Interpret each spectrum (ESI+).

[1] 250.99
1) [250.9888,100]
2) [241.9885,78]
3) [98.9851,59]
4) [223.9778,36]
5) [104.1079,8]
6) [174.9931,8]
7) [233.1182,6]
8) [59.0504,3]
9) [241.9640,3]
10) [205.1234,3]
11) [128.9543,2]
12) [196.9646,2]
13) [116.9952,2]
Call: Reads as inorganic or metal-containing ion. Estimated probability 0.80. RT = 34.1 min

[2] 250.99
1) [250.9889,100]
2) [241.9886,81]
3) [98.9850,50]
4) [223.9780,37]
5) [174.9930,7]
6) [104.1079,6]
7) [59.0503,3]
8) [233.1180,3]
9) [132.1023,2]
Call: Reads as inorganic or metal-containing ion. Estimated probability 0.80. RT = 33.0 min

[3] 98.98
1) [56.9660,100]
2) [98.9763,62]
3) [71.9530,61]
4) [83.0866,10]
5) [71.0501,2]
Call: Reads as inorganic or metal-containing ion. Estimated probability 0.80. RT = 33.8 min

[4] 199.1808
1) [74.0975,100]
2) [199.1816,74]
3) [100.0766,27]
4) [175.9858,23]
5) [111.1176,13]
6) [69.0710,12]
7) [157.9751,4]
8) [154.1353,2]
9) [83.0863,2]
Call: Low-mass fragments fit 111.1176 C8H15+, 100.0766 C5H10NO+, 74.0975 C4H12N+, 69.0710 C5H9+. RT = 33.8 min

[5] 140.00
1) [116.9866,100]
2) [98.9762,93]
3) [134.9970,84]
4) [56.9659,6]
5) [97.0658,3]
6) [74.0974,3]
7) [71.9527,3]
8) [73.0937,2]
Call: Reads as inorganic or metal-containing ion. Estimated probability 0.80. RT = 33.1 min

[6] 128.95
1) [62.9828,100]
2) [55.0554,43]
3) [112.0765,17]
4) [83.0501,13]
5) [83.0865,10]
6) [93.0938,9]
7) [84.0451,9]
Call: No confident match or formula. RT = 33.7 min

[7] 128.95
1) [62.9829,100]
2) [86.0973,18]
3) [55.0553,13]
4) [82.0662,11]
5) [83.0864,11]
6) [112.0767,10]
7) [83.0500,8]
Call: Unassigned. RT = 33.3 min

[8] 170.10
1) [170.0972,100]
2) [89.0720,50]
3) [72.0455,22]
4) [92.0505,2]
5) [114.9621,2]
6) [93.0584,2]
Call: Not annotated. RT = 33.8 min

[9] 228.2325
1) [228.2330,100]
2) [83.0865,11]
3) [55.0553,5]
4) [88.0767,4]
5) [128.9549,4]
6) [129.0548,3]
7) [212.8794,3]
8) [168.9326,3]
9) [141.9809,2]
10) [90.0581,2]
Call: Low-mass fragments fit 88.0767 C4H10NO+, 83.0865 C6H11+, 55.0553 C4H7+. RT = 33.2 min

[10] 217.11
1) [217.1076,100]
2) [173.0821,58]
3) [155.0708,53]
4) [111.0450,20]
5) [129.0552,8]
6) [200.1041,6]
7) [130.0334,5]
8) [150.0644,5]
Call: No annotation. RT = 33.9 min

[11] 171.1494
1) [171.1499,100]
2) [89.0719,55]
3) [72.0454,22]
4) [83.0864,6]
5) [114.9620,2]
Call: Low-mass fragments fit 89.0719 C3H9N2O+, 83.0864 C6H11+, 72.0454 C3H6NO+. RT = 33.0 min

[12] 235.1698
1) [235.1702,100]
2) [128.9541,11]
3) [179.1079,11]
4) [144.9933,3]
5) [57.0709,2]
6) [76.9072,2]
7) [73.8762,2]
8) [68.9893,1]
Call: Low-mass fragments fit 57.0709 C4H9+. RT = 34.1 min

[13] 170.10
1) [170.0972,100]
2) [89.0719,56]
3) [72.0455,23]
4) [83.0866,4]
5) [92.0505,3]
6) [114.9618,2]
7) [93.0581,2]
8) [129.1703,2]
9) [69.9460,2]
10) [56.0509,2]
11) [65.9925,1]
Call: Low-mass fragments fit 83.0866 C6H11+. RT = 33.0 min

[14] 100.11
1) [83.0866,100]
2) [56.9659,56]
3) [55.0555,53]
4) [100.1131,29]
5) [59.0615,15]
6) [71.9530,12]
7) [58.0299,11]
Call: Unassigned. RT = 33.6 min

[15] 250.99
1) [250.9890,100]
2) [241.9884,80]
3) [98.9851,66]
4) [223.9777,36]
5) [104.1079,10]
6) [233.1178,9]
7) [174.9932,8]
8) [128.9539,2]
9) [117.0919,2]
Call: Reads as inorganic or metal-containing ion. Estimated probability 0.80. RT = 33.4 min

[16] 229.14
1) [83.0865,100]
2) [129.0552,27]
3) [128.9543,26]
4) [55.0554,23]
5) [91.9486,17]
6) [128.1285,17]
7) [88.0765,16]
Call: Not annotated. RT = 32.9 min

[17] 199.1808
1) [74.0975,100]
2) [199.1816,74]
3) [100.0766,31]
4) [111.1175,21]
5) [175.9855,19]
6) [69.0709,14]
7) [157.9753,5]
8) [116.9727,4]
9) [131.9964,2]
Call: Low-mass fragments fit 111.1175 C8H15+, 100.0766 C5H10NO+, 74.0975 C4H12N+, 69.0709 C5H9+. RT = 34.2 min

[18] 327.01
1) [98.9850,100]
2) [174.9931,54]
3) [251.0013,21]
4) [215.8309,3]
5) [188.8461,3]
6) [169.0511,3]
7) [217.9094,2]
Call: Unknown. RT = 33.3 min

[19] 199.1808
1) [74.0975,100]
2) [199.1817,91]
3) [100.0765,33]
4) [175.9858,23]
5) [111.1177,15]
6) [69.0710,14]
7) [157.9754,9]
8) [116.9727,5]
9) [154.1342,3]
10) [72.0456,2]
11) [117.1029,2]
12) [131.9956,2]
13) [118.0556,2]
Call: Low-mass fragments fit 111.1177 C8H15+, 100.0765 C5H10NO+, 74.0975 C4H12N+, 69.0710 C5H9+. RT = 33.1 min

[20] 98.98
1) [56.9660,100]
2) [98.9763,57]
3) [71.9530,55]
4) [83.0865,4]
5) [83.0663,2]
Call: Reads as inorganic or metal-containing ion. Estimated probability 0.80. RT = 33.1 min

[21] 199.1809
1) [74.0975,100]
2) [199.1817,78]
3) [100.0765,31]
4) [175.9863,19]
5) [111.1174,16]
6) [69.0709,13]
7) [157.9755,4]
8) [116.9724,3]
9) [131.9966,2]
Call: Low-mass fragments fit 111.1174 C8H15+, 100.0765 C5H10NO+, 74.0975 C4H12N+, 69.0709 C5H9+. RT = 33.5 min

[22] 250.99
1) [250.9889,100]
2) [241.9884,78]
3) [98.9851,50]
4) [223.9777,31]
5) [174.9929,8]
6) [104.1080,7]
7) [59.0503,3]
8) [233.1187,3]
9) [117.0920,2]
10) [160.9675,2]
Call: Reads as inorganic or metal-containing ion. Estimated probability 0.80. RT = 33.7 min

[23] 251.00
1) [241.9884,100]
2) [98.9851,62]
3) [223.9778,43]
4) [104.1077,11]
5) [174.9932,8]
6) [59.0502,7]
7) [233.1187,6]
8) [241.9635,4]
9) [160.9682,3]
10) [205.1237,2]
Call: Reads as inorganic or metal-containing ion. Estimated probability 0.80. RT = 32.9 min

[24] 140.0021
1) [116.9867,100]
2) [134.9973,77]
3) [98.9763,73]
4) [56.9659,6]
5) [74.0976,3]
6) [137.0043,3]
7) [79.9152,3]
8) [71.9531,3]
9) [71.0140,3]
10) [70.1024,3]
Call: Reads as inorganic or metal-containing ion. Estimated probability 0.80. RT = 34.1 min

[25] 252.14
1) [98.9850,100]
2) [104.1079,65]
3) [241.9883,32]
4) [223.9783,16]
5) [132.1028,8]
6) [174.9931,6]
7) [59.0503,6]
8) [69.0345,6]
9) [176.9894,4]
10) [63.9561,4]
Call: Low-mass fragments fit 132.1028 C6H14NO2+, 104.1079 C5H14NO+, 69.0345 C4H5O+. Possible markers: 104.1079 (choline). RT = 33.7 min

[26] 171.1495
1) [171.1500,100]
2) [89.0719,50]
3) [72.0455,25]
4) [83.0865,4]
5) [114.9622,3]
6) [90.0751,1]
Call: Low-mass fragments fit 89.0719 C3H9N2O+, 83.0865 C6H11+, 72.0455 C3H6NO+. RT = 33.7 min

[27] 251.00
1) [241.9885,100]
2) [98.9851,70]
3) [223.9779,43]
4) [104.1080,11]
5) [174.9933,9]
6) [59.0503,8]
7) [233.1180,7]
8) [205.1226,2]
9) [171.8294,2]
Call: Reads as inorganic or metal-containing ion. Estimated probability 0.80. RT = 33.5 min

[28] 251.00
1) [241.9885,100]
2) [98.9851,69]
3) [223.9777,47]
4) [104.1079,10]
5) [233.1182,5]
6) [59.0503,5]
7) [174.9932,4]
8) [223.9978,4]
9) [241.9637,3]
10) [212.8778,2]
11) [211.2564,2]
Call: Reads as inorganic or metal-containing ion. Estimated probability 0.80. RT = 34.0 min

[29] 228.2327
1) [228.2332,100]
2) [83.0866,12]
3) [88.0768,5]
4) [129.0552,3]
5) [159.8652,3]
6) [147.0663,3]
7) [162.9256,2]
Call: Low-mass fragments fit 88.0768 C4H10NO+, 83.0866 C6H11+. RT = 33.5 min

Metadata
Organism or sample type: Mycobacterium_sp
Acquired on: Q Exactive
Preparation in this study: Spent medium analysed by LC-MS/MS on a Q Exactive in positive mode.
Material: spent medium
Treatment: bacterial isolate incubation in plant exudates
Strain: URHB0044
Method: Q Exactive, positive mode, LC-MS/MS
Study: Avena isolates exudates uptake
